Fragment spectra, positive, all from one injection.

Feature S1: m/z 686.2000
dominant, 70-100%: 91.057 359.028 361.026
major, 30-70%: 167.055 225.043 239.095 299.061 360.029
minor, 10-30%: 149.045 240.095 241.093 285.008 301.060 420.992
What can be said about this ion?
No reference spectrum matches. No formula scored well. Retention time: 21.4 min.

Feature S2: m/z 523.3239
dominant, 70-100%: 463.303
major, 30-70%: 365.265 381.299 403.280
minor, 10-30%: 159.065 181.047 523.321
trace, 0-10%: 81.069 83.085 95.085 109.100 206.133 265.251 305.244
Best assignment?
Ion C27H48NaO8+, likely [M+Na]+ of C27H48O8; structure open. Retention time: 21.4 min.
Chance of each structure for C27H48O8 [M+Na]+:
2,3-diacetyloxypropyl 12-acetyloxyoctadecanoate, CCCCCCC(CCCCCCCCCCC(=O)OCC(COC(C)=O)OC(C)=O)OC(C)=O: 0.30
1,3-diacetyloxypropan-2-yl 12-acetyloxyoctadecanoate, CCCCCCC(CCCCCCCCCCC(=O)OC(COC(C)=O)COC(C)=O)OC(C)=O: 0.13
CCCCCCCC(CCCCCCCCCC(=O)OCC(COC(C)=O)OC(C)=O)OC(C)=O: 0.10
2,3-diacetyloxypropyl 10-acetyloxyoctadecanoate, CCCCCCCCC(CCCCCCCCC(=O)OCC(COC(C)=O)OC(C)=O)OC(C)=O: 0.05
2,3-diacetyloxypropyl 3-acetyloxyoctadecanoate, CCCCCCCCCCCCCCCC(CC(=O)OCC(COC(C)=O)OC(C)=O)OC(C)=O: 0.04
other: 0.38
Peak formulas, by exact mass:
81.069 C6H9+
83.085 C6H11+
95.085 C7H11+
109.100 C8H13+
159.065 C7H11O4+
181.047 C7H10NaO4+
265.251 C18H33O+
305.244 C18H34NaO2+
365.265 C20H38NaO4+
381.299 C23H41O4+
403.280 C23H40NaO4+
463.303 C25H44NaO6+ loss of C2H4O2
523.321 C27H48NaO8+ precursor

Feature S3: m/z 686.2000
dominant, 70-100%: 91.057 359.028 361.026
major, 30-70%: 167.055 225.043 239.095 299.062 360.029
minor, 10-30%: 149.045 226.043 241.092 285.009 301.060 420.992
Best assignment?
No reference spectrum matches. No formula scored well. Low-mass fragments fit 149.045 C6H5N4O+. Retention time: 21.5 min.

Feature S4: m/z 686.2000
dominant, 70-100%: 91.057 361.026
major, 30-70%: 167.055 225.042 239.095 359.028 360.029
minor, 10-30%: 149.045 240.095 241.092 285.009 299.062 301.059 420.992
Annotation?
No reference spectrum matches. No formula scored well. Low-mass fragments fit 149.045 C5H9O5+. Retention time: 21.5 min.

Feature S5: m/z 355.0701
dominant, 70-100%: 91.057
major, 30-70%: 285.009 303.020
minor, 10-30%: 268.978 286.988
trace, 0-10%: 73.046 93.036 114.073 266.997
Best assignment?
Reads as siloxane background ion. Retention time: 21.7 min.

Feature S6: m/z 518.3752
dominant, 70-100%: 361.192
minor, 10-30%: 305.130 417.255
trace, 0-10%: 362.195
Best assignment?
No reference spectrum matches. Tentative formulas, best first: C31H53NO3P+ (score 0.24, explains 86%). Retention time: 22.1 min.

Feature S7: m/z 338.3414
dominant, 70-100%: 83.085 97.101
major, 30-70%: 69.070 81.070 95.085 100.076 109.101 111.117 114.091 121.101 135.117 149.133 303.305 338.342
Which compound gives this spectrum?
Ion C22H44NO+, likely [M+H]+ of C22H43NO; structure open. Retention time: 22.1 min.
Peak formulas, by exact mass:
69.070 C5H9+
81.070 C6H9+
83.085 C6H11+
95.085 C7H11+
97.101 C7H13+
100.076 C5H10NO+
109.101 C8H13+
111.117 C8H15+
114.091 C6H12NO+
121.101 C9H13+
135.117 C10H15+
149.133 C11H17+
303.305 C22H39+ loss of H2O + NH3
338.342 C22H44NO+ precursor

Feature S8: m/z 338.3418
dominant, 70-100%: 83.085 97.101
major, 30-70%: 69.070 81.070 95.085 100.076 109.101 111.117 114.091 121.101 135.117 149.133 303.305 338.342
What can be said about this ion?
Ion C22H44NO+, likely [M+H]+ of C22H43NO; structure open. Retention time: 22.2 min.
Peak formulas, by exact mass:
69.070 C5H9+
81.070 C6H9+
83.085 C6H11+
95.085 C7H11+
97.101 C7H13+
100.076 C5H10NO+
109.101 C8H13+
111.117 C8H15+
114.091 C6H12NO+
121.101 C9H13+
135.117 C10H15+
149.133 C11H17+
303.305 C22H39+ loss of H2O + NH3
338.342 C22H44NO+ precursor

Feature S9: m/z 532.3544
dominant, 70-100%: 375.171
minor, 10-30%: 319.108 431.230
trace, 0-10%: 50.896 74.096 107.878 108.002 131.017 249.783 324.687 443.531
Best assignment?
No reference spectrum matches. Tentative formulas, best first: C31H51NO4P+ (score 0.27, explains 47%). Low-mass fragments fit 74.096 C4H12N+. Retention time: 22.2 min.

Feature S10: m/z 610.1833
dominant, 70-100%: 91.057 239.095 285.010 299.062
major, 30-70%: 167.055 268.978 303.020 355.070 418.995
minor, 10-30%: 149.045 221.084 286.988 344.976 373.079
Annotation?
Reads as siloxane background ion. Retention time: 22.4 min.

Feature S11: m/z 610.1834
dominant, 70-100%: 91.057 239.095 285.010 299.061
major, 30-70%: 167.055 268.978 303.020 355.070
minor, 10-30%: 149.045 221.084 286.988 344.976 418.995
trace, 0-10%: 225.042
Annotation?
Reads as siloxane background ion. Retention time: 22.4 min.

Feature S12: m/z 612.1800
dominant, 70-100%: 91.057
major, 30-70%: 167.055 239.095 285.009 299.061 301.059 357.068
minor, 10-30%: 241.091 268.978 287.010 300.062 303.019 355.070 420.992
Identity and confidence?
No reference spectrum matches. No formula scored well. Retention time: 22.4 min.

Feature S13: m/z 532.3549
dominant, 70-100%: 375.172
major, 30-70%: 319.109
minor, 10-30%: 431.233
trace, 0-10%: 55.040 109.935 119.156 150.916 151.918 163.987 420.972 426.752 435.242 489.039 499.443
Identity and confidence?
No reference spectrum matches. Tentative formulas, best first: C31H51NO4P+ (score 0.21, explains 39%). Retention time: 22.5 min.

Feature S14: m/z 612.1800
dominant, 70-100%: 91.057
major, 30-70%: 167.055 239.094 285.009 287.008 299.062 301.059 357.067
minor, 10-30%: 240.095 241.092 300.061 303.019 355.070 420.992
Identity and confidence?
Reads as siloxane background ion. This scan alone may not settle the call. Retention time: 22.6 min.

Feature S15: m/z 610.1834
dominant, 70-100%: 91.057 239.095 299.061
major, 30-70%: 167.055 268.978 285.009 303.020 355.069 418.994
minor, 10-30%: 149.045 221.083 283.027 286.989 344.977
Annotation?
Reads as siloxane background ion. Retention time: 22.6 min.

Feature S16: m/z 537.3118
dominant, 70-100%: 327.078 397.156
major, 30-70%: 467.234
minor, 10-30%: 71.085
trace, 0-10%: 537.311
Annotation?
Ion C33H46O4P+, likely [M+H]+ of C33H45O4P; structure open. Retention time: 22.7 min.
Chance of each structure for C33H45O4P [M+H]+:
tris[4-(2-methylbutan-2-yl)phenyl] phosphate, CCC(C)(C)c1ccc(OP(=O)(Oc2ccc(C(C)(C)CC)cc2)Oc2ccc(C(C)(C)CC)cc2)cc1: 0.49
tris[2-(2-methylbutan-2-yl)phenyl] phosphate, CCC(C)(C)c1ccccc1OP(=O)(Oc1ccccc1C(C)(C)CC)Oc1ccccc1C(C)(C)CC: 0.03
tris(4-pentan-3-ylphenyl) phosphate, CCC(CC)c1ccc(OP(=O)(Oc2ccc(C(CC)CC)cc2)Oc2ccc(C(CC)CC)cc2)cc1: 0.03
other: 0.45
Peak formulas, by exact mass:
71.085 C5H11+
327.078 C18H16O4P+
397.156 C23H26O4P+
467.234 C28H36O4P+ loss of C5H10
537.311 C33H46O4P+ precursor

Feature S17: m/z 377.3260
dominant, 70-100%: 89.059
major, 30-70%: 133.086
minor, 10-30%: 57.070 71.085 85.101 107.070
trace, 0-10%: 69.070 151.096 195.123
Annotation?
[M+H]+ of C21H44O5; a weak lead is 2-[2-[2-(2-tridecoxyethoxy)ethoxy]ethoxy]ethanol, CCCCCCCCCCCCCOCCOCCOCCOCCO or something close to it. Likely class: Organooxygen compounds. Retention time: 23.1 min.
Chance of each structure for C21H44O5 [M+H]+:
2-[2-[2-(2-tridecoxyethoxy)ethoxy]ethoxy]ethanol, CCCCCCCCCCCCCOCCOCCOCCOCCO: 0.35
other: 0.65
Peak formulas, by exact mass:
57.070 C4H9+
71.085 C5H11+
85.101 C6H13+
107.070 C4H11O3+
151.096 C6H15O4+
195.123 C8H19O5+

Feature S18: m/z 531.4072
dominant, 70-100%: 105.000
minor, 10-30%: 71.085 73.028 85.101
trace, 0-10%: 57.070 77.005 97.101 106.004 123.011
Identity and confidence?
[M+H]+ of C30H58O5S; probably CCCCCCCCCCCCOC(=O)CCSCCC(=O)OCCCCCCC(O)CCCCC or a near isomer. Retention time: 23.2 min.
Chance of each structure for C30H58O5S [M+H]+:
Didodecyl 3,3'-sulphinylbispropionate, CCCCCCCCCCCCOC(=O)CC[S+]([O-])CCC(=O)OCCCCCCCCCCCC: 0.30
CCCCCCCCCCCCOC(=O)CCSCCC(=O)OCCCCCCC(O)CCCCC: 0.05
CCCCCCCCCCCCOC(=O)CCSCC(O)C(=O)OCCCCCCCCCCCC: 0.04
CC(C)CCCCCCCCCOC(=O)CC[S+]([O-])CCC(=O)OCCCCCCCCCC(C)C (in silico): 0.03
CCCCCCCCCCCCOC(=O)CCSCCC(=O)OCCCCCCCCCCCCO (in silico): 0.03
other: 0.55
Peak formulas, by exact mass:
57.070 C4H9+
71.085 C5H11+
73.028 C3H5O2+
77.005 C2H5OS+
85.101 C6H13+
105.000 C3H5O2S+
123.011 C3H7O3S+

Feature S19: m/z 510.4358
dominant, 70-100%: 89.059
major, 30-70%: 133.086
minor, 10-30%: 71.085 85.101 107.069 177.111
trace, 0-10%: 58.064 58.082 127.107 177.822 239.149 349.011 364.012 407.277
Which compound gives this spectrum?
[M+NH4]+ of C27H56O7; a weak lead is CCCCCCCCCCCCCCCOCCOCCOCCOCCOCCOCCO or something close to it. Retention time: 23.4 min.
Chance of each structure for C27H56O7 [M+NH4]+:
CCCCCCCCCCCCCCCOCCOCCOCCOCCOCCOCCO: 0.37
other: 0.63
Peak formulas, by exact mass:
71.085 C5H11+
85.101 C6H13+
107.069 C4H11O3+
239.149 C10H23O6+

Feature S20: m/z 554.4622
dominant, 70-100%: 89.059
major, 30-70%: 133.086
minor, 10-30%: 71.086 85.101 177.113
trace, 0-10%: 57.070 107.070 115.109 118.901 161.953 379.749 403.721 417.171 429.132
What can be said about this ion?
[M+NH4]+ of C29H60O8; a weak lead is CCCCCCCCCCCCCCCOCCOCCOCCOCCOCCOCCOCCO or something close to it. Retention time: 23.5 min.
Chance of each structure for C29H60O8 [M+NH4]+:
CCCCCCCCCCCCCCCOCCOCCOCCOCCOCCOCCOCCO: 0.33
CC(C)CCCC(C)CCCC(C)CCOCCOCCOCCOCCOCCOCCOCCO: 0.04
other: 0.63
Peak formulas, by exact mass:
57.070 C4H9+
71.086 C5H11+
85.101 C6H13+
107.070 C4H11O3+

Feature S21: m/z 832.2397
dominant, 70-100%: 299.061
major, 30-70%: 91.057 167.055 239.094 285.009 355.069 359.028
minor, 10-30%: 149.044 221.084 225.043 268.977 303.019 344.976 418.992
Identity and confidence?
Reads as siloxane background ion. Retention time: 23.7 min.

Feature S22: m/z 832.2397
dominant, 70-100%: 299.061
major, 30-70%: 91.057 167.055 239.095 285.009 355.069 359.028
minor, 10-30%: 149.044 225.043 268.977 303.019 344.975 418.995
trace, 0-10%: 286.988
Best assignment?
Reads as siloxane background ion. Retention time: 23.8 min.

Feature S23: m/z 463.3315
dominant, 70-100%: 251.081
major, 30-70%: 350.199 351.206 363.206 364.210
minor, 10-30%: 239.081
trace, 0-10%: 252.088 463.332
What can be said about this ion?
[M+H]+ of C30H42N2O2; a weak lead is 1,4-bis(octylamino)anthracene-9,10-dione, CCCCCCCCNc1ccc(NCCCCCCCC)c2c1C(=O)c1ccccc1C2=O or something close to it. Retention time: 23.9 min.
Chance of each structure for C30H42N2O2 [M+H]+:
1,4-bis(octylamino)anthracene-9,10-dione, CCCCCCCCNc1ccc(NCCCCCCCC)c2c1C(=O)c1ccccc1C2=O: 0.26
1,4-bis(2-ethylhexylamino)anthracene-9,10-dione, CCCCC(CC)CNc1ccc(NCC(CC)CCCC)c2c1C(=O)c1ccccc1C2=O: 0.26
other: 0.48
Peak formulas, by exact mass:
239.081 C14H11N2O2+
251.081 C15H11N2O2+
350.199 C22H26N2O2+•
351.206 C22H27N2O2+
363.206 C23H27N2O2+
463.332 C30H43N2O2+ precursor

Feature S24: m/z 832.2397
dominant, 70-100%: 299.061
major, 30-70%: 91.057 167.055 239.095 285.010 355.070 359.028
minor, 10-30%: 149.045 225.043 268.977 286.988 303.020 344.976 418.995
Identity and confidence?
Reads as siloxane background ion. Retention time: 23.9 min.

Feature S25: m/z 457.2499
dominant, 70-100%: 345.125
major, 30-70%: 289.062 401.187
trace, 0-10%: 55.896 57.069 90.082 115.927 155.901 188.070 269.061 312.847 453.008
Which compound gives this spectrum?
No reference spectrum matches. No formula scored well. Precursor loses C4H8 to 401.187. Low-mass fragments fit 57.069 C4H9+. Retention time: 24.0 min.

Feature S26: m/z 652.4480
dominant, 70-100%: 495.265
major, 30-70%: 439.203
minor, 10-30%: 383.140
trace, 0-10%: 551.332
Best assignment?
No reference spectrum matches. Tentative formulas, best first: C40H63NO4P+ (score 0.11, explains 52%). Retention time: 24.0 min.

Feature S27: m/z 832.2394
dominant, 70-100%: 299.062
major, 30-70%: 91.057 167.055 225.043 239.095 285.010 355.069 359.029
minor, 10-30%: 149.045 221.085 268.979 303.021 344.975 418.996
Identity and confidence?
Reads as siloxane background ion. Retention time: 24.0 min.

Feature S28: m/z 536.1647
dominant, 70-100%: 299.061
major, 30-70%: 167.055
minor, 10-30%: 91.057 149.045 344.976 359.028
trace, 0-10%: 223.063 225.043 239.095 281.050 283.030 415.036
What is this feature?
Reads as siloxane background ion. Retention time: 24.1 min.

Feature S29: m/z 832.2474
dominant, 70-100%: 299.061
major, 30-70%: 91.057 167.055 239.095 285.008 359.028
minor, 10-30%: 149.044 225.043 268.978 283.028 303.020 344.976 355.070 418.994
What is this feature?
Reads as siloxane background ion. Retention time: 24.1 min.

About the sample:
Source given for the study: environmental samples
Mass spectrometer: Q Exactive
Study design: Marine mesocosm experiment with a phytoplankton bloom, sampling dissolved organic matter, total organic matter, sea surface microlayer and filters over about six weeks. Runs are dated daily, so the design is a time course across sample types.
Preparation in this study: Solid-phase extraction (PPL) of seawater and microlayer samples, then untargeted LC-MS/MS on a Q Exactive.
This injection: material: filter; extract: solid-phase extraction (PPL); setting: seaspray mesocosm
Dataset: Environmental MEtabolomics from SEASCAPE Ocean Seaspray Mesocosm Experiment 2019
